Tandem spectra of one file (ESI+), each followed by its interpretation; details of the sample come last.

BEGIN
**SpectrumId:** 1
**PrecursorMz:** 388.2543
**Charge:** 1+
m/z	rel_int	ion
87.045	4.2	C4H7O2+
89.060	100.0	C4H9O2+ from *CCOCCO
133.086	65.6	C6H13O3+ from *CCOCCOCCO
177.112	19.8	C8H17O4+ from *CCOCCOCCOCCO
221.138	2.5
283.175	3.7
307.117	2.5
327.202	2.8
335.111	3.5
353.085	2.1
353.123	3.9
371.228	23.2	C16H35O9+
END
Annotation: [M+NH4]+ of C16H34O9, probably Octaethylene glycol, OCCOCCOCCOCCOCCOCCOCCOCCO. Likely class: Organooxygen compounds. RT 2.9 min.
Ranked candidates for C16H34O9 [M+NH4]+: Octaethylene glycol, OCCOCCOCCOCCOCCOCCOCCOCCO 90% | other 10%

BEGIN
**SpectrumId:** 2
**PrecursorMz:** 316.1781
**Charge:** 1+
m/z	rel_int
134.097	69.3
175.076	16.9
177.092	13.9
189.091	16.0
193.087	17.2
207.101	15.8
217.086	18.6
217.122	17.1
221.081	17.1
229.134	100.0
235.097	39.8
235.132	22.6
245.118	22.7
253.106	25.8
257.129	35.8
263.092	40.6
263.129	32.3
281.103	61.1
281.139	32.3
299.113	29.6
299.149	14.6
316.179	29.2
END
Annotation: Fragments with one fitting formula: 134.097 C9H12N+. No formula scored well. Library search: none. RT 3.0 min.

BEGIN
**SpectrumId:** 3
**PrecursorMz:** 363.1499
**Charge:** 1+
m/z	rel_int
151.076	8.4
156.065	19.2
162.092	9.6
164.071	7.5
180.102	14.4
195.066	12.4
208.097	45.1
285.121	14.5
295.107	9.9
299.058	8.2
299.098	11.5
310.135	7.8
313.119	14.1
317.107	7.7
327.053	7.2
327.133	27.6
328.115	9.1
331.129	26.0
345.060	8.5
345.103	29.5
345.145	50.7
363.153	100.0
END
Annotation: Precursor loses H2O + NH3 to 328.115. No formula scored well. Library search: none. RT 3.0 min.

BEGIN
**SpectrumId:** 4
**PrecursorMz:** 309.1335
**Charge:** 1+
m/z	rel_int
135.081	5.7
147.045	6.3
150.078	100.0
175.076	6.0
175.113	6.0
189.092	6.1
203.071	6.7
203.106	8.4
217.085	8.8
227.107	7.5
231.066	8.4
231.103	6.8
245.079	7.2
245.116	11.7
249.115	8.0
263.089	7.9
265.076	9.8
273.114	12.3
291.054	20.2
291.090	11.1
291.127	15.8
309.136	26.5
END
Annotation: Tentative composition C16H21O6+. Much of the strong signal is not assigned to this ion. RT 3.0 min.

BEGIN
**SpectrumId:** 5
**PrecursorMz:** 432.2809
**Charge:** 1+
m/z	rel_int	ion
87.045	4.7	C4H7O2+
89.060	100.0	C4H9O2+ from *CCOCCO
131.071	2.5
133.086	67.9	C6H13O3+ from *CCOCCOCCO
177.112	18.7	C8H17O4+ from *CCOCCOCCOCCO
221.139	3.1
283.175	2.1
351.106	2.3
371.227	3.2
397.111	2.5
415.254	16.7	C18H39O10+
END
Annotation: [M+NH4]+ of C18H38O10, probably Nonaethylene glycol, OCCOCCOCCOCCOCCOCCOCCOCCOCCO. Likely class: Organooxygen compounds. RT 3.0 min.
Ranked candidates for C18H38O10 [M+NH4]+: Nonaethylene glycol, OCCOCCOCCOCCOCCOCCOCCOCCOCCO 88% | other 12%

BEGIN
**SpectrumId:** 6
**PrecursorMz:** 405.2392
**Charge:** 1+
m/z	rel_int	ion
91.055	1.5	C7H7+
93.070	1.0
98.097	1.1
100.040	13.9	C4H6NO2+
105.070	1.0
109.065	1.6	C7H9O+
110.097	2.7	C7H12N+
121.065	0.7
128.107	9.6	C7H14NO+
133.101	31.5	C10H13+
161.096	1.1
179.106	2.3	C11H15O2+
190.160	5.6	C13H20N+
208.170	10.8	C13H22NO+
223.112	0.8
225.165	1.1
228.175	0.7
288.197	1.8	C18H26NO2+
306.209	1.0
387.112	0.8
387.229	4.2	C22H31N2O4+
405.239	100.0	C22H33N2O5+ precursor
END
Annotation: Tentative composition C22H33N2O5+. RT 3.0 min.

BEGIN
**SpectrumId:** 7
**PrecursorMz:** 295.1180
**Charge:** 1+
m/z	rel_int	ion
133.101	15.7	C10H13+
147.081	18.0	C10H11O+
161.096	18.8	C11H13O+
175.076	25.0	C11H11O2+
189.055	17.6	C11H9O3+
189.091	35.2	C12H13O2+
203.070	16.6	C12H11O3+
203.107	21.4	C13H15O2+
217.051	12.8	C12H9O4+
217.085	16.7
231.064	16.3
231.100	34.1
232.170	42.4
235.061	12.5	C12H11O5+
235.095	18.6
249.111	17.5
259.096	22.7	C15H15O4+
259.134	12.4
277.035	14.3
277.109	35.1	C15H17O5+
278.175	100.0
295.118	77.3	C15H19O6+ precursor
END
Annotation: Tentative composition C15H19O6+. RT 3.0 min.

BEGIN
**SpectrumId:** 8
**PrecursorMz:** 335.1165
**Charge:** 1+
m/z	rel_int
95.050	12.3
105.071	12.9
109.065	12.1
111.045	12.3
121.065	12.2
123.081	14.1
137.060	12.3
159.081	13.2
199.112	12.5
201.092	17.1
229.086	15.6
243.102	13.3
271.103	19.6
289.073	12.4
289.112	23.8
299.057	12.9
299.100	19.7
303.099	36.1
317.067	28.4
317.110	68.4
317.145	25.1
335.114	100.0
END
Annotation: Precursor loses CH2O2 to 289.112. Fragments with one fitting formula: 121.065 C8H9O+, 111.045 C6H7O2+, 109.065 C7H9O+, 105.071 C8H9+, 95.050 C6H7O+. No formula scored well. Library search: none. RT 3.1 min.

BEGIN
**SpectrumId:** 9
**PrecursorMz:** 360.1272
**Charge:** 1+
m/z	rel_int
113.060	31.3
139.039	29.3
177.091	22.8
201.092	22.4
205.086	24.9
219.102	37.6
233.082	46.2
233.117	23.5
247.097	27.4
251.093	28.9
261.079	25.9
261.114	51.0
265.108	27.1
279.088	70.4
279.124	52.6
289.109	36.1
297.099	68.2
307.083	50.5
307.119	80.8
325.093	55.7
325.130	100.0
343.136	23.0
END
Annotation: Likely metal adduct ion. RT 3.1 min.

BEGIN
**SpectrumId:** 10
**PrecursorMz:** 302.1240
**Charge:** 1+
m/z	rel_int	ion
151.075	25.0	C9H11O2+
161.096	27.5	C11H13O+
175.111	25.2
177.092	23.6	C11H13O2+
179.071	23.9	C10H11O3+
179.107	29.7	C11H15O2+
203.108	40.2
207.065	23.4
207.102	37.8	C12H15O3+
221.082	43.2	C12H13O4+
221.117	56.9
231.102	27.6
231.138	23.8
239.093	47.9	C12H15O5+
239.129	30.5
249.077	24.8	C13H13O5+
249.112	84.6
249.149	28.7
267.087	54.5	C13H15O6+
267.123	100.0
285.097	38.3	C13H17O7+
285.133	46.2
END
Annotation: Tentative composition C13H20NO7+. RT 3.1 min.

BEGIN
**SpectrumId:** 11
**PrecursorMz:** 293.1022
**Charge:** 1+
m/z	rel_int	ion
135.081	16.0	C9H11O+
145.102	16.4	C11H13+
173.096	20.7	C12H13O+
177.092	15.8	C11H13O2+
187.076	25.2	C12H11O2+
187.112	27.2	C13H15O+
190.087	18.1
191.107	15.0	C12H15O2+
201.091	20.4	C13H13O2+
205.086	18.2	C12H13O3+
215.108	17.3	C14H15O2+
229.051	16.3	C13H9O4+
229.084	21.3
229.122	25.3
233.118	23.2
247.098	22.6	C14H15O4+
247.134	19.9
257.120	17.3
275.061	35.4
275.096	42.1
275.133	37.0
293.104	100.0	C15H17O6+ precursor
END
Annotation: Ion formula C15H17O6+; adduct and structure open. This scan alone may not settle the call. RT 3.1 min.

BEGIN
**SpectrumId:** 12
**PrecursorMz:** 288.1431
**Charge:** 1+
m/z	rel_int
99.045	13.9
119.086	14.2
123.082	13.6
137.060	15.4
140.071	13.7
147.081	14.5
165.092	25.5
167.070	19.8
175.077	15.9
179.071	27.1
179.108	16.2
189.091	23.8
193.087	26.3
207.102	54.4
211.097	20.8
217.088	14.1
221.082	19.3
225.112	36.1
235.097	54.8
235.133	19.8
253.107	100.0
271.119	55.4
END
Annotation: Precursor loses H2O + NH3 to 253.107. Ranked ion formulas (unconfirmed): C13H22NO6+ 0.71. The first would be C13H18O6 as [M+NH4]+. Under C13H22NO6+: peaks explained: 271.119 C13H19O6+, 253.107 C13H17O5+, 235.097 C13H15O4+, 225.112 C12H17O4+, 221.082 C12H13O4+, 217.088 C13H13O3+, 211.097 C11H15O4+, 207.102 C12H15O3+, 193.087 C11H13O3+, 189.091 C12H13O2+, 179.108 C11H15O2+, 179.071 C10H11O3+, 175.077 C11H11O2+, 167.070 C9H11O3+, 165.092 C10H13O2+, 147.081 C10H11O+, 137.060 C8H9O2+, 123.082 C8H11O+, 119.086 C9H11+, 99.045 C5H7O2+. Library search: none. RT 3.1 min.

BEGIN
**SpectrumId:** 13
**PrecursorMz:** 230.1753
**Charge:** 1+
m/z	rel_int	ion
84.081	2.3
112.112	29.9	C7H14N+
130.123	35.3	C7H16NO+ from *N1CCCCC1CCO
174.113	100.0	C8H16NO3+ from *OC(=O)N1CCCCC1CCO
230.175	34.7	C12H24NO3+ precursor
END
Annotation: [M+H]+ of C12H23NO3, probably Icaridin, CCC(C)OC(=O)N1CCCCC1CCO. RT 3.1 min.
Ranked candidates for C12H23NO3 [M+H]+: Icaridin, CCC(C)OC(=O)N1CCCCC1CCO 81% | other 19%

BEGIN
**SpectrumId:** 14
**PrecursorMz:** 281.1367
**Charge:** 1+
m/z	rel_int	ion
119.086	29.0	C9H11+
133.102	28.5	C10H13+
147.081	40.0	C10H11O+
157.101	32.6	C12H13+
161.096	48.5	C11H13O+
175.076	57.2	C11H11O2+
175.112	44.0	C12H15O+
179.070	27.1	C10H11O3+
189.091	45.8	C12H13O2+
193.085	30.1
203.070	42.0	C12H11O3+
203.107	38.1	C13H15O2+
217.086	52.1	C13H13O3+
217.122	48.0	C14H17O2+
221.080	51.4
235.061	45.5
235.096	47.9
245.118	43.2	C15H17O3+
263.054	31.6
263.093	54.7
263.129	66.8	C15H19O4+
281.139	100.0	C15H21O5+ precursor
END
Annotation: C15H21O5+; most likely C15H20O5 as [M+H]+. No structure assigned. This scan alone may not settle the call. RT 3.1 min.

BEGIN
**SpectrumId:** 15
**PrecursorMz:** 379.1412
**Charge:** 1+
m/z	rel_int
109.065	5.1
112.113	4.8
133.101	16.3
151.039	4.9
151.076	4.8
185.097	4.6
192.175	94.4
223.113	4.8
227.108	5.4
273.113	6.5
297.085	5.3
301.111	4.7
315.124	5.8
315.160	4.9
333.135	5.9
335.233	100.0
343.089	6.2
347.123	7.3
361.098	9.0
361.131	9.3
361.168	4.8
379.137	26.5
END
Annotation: Tentative composition C19H23O8+. This scan alone may not settle the call. Much of the strong signal is not assigned to this ion. RT 3.2 min.

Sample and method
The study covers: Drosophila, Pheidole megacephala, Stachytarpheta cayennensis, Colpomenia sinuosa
MS platform: Q Exactive
Latitude and longitude as deposited: 21.62 N, 158.01 W
Material: seawater dissolved organic matter
Extract: methanol (100%)
Method: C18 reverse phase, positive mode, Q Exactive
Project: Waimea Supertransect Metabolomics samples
